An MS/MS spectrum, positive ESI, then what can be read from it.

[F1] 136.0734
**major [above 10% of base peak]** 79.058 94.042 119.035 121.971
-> Ion formula C6H11NNaO+; adduct and structure open. Another ion of the same compound would help confirm this. Eluted at 2.2 min.

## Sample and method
Source: Mus musculus
MS platform: maXis
Material: heart tissue
Health: uninfected control
Project: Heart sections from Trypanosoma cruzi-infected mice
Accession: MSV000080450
